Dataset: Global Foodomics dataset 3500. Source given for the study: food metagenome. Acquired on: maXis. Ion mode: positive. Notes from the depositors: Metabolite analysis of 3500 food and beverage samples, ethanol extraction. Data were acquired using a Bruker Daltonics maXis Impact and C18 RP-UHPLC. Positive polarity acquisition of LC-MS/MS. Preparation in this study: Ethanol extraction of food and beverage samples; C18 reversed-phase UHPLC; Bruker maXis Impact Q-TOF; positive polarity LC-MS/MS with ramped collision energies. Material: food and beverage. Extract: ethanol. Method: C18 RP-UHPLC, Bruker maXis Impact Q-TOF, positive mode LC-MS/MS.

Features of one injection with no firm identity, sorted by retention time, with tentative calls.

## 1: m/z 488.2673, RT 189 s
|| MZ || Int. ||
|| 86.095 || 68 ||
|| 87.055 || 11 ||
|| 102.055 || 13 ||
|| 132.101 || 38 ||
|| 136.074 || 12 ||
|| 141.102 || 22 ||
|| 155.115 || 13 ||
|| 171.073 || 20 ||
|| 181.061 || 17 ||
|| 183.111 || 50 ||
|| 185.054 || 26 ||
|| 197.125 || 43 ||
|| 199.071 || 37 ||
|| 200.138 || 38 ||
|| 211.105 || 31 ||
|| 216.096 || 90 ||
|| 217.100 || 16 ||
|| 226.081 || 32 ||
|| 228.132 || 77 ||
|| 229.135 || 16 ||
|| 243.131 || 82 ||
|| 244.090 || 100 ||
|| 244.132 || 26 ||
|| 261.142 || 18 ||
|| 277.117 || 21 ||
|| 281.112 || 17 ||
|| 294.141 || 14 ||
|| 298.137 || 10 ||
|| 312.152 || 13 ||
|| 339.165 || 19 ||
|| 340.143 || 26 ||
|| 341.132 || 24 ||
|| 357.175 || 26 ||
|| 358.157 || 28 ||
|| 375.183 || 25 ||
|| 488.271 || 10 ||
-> By mass alone: 141.102 C7H13N2O+, 102.055 C4H8NO2+, 87.055 C3H7N2O+, 86.095 C5H12N+. Commonly read as 86.095 (leucine or isoleucine immonium), though other structures fit. No confident formula. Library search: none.

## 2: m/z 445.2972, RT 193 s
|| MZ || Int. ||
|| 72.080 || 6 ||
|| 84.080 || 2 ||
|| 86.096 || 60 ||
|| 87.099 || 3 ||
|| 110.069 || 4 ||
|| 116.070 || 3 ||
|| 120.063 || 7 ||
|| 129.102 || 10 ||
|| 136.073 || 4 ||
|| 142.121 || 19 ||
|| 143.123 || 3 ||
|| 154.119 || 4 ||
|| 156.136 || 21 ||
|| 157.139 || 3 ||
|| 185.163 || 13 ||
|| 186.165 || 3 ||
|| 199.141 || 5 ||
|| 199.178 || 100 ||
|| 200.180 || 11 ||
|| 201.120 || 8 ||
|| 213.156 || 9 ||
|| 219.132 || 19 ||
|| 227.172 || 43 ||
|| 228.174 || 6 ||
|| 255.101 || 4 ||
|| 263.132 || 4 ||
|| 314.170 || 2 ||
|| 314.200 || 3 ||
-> By mass alone: 86.096 C5H12N+, 72.080 C4H10N+. Commonly read as 86.096 (leucine or isoleucine immonium), though other structures fit. No confident formula. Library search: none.

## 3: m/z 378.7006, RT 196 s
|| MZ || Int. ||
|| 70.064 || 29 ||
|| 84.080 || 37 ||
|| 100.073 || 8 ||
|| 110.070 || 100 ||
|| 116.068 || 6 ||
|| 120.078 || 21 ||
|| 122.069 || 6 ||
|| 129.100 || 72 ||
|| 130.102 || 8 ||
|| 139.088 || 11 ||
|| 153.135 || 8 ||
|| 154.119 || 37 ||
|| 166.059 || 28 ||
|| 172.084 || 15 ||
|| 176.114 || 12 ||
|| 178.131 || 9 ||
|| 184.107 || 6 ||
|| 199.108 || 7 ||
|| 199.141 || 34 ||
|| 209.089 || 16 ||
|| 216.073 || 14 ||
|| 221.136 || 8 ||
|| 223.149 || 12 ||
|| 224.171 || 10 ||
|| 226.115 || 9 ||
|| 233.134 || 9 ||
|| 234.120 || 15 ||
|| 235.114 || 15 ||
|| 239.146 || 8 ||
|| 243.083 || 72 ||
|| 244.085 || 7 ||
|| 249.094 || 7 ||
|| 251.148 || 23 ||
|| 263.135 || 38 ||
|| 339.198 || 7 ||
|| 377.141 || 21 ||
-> By mass alone: 84.080 C5H10N+, 70.064 C4H8N+. Commonly read as 84.080 (lysine or pipecolate immonium), 70.064 (proline immonium), though other structures fit. No confident formula. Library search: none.

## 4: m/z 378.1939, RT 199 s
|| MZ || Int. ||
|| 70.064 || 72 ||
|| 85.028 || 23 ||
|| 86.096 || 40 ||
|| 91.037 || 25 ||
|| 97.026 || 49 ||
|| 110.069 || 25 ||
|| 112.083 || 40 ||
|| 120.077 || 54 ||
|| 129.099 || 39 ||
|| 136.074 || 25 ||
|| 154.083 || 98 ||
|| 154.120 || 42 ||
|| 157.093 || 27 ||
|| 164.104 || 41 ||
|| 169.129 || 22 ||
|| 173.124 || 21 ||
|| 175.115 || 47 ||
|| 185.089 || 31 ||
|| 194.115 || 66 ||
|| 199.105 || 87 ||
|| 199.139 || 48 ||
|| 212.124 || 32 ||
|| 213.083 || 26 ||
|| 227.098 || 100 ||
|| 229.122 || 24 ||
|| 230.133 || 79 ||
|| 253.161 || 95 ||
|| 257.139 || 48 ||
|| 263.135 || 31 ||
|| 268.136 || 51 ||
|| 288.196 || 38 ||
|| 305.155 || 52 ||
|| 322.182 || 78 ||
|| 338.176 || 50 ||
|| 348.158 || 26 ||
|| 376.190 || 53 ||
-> Losses from the precursor: C8H13NO5 to 175.115. By mass alone: 86.096 C5H12N+, 85.028 C4H5O2+, 70.064 C4H8N+. Commonly read as 86.096 (leucine or isoleucine immonium), 70.064 (proline immonium), though other structures fit. No confident formula. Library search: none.

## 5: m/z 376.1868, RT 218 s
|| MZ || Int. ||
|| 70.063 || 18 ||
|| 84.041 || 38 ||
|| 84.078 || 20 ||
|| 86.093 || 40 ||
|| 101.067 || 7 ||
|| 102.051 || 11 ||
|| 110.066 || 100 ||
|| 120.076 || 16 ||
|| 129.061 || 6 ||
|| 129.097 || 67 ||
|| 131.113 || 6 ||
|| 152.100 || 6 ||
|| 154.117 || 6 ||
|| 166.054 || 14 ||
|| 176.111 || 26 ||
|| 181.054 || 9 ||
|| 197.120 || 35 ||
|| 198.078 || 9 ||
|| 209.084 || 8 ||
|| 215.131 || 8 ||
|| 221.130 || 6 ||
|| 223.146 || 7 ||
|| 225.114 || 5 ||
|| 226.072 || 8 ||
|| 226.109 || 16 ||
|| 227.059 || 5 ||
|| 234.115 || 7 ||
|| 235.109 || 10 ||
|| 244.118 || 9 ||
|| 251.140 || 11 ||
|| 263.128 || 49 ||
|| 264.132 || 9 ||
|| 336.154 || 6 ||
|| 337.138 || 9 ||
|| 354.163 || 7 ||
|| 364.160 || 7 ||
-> Tentative composition C19H26N3O5+. Another ion of the same compound would help confirm this. Some main peaks are unassigned, so the spectrum may be mixed.

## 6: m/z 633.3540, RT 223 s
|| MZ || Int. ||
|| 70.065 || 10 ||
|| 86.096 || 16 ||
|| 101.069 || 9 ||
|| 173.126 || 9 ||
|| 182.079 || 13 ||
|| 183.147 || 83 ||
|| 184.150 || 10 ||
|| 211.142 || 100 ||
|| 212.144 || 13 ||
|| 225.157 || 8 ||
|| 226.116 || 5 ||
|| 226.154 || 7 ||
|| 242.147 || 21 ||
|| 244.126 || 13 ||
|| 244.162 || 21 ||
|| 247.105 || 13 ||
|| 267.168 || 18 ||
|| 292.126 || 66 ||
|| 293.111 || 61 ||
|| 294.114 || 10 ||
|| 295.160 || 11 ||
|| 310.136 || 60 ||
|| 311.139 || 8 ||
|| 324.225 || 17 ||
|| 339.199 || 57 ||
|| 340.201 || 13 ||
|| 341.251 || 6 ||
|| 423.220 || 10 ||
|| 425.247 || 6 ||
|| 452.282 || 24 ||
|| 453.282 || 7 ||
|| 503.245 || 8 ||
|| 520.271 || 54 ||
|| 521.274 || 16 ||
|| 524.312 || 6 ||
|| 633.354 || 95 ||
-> By mass alone: 86.096 C5H12N+, 70.065 C4H8N+. Commonly read as 86.096 (leucine or isoleucine immonium), though other structures fit. No confident formula. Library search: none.

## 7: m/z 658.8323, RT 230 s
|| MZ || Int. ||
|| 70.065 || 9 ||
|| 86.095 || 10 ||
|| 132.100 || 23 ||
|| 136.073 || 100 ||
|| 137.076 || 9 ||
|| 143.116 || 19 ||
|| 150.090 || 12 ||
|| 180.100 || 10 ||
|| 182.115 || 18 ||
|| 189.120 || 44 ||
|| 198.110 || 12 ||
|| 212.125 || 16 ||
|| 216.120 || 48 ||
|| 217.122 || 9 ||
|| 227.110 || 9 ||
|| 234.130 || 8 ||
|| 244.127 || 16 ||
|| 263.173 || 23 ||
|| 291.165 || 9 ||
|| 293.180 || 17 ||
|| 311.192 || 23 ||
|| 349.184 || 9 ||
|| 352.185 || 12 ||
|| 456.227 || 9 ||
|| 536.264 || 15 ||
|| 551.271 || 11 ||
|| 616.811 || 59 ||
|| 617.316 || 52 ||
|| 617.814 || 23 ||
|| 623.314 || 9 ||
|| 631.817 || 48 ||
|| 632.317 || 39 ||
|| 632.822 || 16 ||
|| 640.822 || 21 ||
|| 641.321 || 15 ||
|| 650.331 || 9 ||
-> Losses from the precursor: H2O to 640.822. By mass alone: 70.065 C4H8N+. No confident formula. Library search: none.

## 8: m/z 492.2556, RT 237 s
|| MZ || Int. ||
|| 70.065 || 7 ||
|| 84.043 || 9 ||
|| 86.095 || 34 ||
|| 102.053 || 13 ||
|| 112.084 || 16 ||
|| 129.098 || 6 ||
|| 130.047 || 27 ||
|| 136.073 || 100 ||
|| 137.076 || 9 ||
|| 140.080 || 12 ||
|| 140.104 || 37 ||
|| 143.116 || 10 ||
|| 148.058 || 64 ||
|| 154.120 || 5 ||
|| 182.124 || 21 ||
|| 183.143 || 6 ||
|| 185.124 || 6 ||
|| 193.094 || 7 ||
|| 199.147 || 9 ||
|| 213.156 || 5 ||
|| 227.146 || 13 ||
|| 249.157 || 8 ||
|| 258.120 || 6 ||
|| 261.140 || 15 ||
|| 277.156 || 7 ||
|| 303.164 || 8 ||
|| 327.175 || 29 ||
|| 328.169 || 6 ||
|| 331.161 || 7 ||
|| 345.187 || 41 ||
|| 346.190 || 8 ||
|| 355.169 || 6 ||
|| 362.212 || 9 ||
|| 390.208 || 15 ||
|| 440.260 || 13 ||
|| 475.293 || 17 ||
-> By mass alone: 84.043 C4H6NO+, 70.065 C4H8N+. No confident formula. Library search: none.

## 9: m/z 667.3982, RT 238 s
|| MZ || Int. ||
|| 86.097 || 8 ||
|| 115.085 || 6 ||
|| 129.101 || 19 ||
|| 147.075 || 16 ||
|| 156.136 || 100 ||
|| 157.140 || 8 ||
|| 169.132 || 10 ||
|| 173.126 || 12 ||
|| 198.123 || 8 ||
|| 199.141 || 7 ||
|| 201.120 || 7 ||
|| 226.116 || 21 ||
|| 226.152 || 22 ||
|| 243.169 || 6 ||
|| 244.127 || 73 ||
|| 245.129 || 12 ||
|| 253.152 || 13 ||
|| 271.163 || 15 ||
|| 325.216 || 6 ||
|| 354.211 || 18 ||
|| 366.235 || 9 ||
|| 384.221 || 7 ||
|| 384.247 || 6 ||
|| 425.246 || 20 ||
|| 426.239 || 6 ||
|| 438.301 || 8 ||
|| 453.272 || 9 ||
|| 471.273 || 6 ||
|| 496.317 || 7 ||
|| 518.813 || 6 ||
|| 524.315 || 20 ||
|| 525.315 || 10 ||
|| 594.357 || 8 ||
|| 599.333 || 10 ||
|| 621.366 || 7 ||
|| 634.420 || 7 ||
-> Losses from the precursor: C5H8 to 599.333. By mass alone: 86.097 C5H12N+. No confident formula. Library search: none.

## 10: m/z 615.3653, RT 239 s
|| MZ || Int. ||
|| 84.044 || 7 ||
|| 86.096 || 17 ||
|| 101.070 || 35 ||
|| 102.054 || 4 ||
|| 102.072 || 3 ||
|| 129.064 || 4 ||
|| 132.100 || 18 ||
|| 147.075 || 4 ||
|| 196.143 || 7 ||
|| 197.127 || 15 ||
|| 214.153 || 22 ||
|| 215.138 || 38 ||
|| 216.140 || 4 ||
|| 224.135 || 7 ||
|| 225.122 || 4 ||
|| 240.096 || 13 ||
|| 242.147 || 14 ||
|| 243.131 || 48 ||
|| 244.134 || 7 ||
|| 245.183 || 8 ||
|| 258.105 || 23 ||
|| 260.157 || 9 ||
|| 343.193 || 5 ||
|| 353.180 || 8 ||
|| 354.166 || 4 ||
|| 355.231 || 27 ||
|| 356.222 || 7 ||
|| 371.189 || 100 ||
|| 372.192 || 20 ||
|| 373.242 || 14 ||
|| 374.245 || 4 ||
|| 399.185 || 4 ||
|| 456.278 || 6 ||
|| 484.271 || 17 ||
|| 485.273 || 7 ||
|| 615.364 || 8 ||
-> By mass alone: 86.096 C5H12N+, 84.044 C4H6NO+. Commonly read as 86.096 (leucine or isoleucine immonium), though other structures fit. No confident formula. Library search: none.

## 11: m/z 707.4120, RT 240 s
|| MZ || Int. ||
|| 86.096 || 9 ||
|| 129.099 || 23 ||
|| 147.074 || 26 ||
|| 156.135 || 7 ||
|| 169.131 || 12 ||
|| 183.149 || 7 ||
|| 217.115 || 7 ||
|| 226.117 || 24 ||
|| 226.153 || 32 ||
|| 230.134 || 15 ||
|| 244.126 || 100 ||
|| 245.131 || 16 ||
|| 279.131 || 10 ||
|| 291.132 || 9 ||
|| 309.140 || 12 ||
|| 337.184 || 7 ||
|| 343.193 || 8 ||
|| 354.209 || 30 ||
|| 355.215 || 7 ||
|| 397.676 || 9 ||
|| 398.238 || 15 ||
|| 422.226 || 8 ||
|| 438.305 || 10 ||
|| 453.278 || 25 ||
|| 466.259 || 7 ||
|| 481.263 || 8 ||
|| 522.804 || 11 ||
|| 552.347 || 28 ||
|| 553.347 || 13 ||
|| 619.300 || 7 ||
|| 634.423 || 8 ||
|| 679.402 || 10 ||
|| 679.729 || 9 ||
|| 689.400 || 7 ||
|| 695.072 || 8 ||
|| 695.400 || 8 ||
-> By mass alone: 86.096 C5H12N+. No confident formula. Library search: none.

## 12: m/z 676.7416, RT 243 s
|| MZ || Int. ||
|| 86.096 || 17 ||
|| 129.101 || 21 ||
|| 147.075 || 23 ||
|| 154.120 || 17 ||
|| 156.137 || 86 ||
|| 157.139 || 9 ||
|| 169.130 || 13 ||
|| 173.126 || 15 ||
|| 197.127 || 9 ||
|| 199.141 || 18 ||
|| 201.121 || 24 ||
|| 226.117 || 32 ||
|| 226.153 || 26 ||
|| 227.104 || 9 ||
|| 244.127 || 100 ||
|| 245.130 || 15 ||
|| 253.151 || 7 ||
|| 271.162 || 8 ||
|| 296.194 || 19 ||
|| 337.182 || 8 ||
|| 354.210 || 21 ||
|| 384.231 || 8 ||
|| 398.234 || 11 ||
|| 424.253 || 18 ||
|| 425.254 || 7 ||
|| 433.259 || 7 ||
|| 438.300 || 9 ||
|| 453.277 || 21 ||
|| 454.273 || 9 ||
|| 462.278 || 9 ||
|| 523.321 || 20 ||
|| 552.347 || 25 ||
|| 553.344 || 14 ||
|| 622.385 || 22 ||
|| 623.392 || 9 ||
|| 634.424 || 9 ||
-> By mass alone: 86.096 C5H12N+. Commonly read as 86.096 (leucine or isoleucine immonium), though other structures fit. No confident formula. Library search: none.

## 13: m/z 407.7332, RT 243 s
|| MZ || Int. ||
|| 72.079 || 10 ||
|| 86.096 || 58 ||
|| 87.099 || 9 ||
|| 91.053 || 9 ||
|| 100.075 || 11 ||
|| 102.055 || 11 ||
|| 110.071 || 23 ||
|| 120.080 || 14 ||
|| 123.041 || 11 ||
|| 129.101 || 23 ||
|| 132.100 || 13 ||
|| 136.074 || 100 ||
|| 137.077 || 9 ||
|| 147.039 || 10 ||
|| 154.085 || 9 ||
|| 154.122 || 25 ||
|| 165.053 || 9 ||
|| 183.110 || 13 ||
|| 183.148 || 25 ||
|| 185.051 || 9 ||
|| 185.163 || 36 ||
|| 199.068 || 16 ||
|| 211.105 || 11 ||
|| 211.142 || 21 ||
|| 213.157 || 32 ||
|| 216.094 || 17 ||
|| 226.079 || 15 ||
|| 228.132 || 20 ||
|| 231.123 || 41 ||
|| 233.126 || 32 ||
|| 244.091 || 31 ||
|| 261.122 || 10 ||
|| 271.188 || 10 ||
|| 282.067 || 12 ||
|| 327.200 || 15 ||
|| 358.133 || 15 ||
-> By mass alone: 154.122 C9H16NO+, 120.080 C8H10N+, 102.055 C4H8NO2+, 91.053 C7H7+, 86.096 C5H12N+. Commonly read as 86.096 (leucine or isoleucine immonium), though other structures fit. No confident formula. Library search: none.

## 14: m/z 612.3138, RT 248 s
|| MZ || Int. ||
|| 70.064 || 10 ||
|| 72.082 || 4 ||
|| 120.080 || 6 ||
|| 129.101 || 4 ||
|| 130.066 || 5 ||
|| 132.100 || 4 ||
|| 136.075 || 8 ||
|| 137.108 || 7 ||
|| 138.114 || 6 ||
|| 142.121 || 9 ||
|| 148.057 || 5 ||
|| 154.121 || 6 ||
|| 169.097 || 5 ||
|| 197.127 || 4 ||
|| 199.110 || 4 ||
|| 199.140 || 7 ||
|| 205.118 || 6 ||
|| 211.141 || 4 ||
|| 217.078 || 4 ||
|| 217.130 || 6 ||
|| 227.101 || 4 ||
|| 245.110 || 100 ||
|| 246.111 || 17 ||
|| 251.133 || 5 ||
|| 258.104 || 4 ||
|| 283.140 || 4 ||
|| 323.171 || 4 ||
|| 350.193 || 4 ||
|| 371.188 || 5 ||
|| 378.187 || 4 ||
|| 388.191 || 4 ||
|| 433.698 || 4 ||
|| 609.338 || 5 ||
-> By mass alone: 120.080 C8H10N+, 70.064 C4H8N+. No confident formula. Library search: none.

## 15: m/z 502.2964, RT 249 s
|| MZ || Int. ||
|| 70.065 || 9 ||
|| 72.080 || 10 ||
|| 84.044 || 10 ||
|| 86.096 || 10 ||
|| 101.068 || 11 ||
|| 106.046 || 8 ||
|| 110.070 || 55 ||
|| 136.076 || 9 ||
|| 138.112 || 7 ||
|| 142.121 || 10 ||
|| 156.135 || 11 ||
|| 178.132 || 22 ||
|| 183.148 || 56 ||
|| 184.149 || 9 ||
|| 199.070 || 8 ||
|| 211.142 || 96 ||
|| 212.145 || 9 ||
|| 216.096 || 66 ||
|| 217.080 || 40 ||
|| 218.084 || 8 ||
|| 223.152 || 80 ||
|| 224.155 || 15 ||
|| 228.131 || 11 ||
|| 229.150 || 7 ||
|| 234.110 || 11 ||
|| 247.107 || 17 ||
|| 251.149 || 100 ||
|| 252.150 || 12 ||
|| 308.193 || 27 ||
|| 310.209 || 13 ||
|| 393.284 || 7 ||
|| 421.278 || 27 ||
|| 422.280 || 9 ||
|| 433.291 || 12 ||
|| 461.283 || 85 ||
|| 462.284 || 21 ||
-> By mass alone: 136.076 C8H10NO+, 86.096 C5H12N+, 84.044 C4H6NO+, 72.080 C4H10N+, 70.065 C4H8N+. No confident formula. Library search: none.
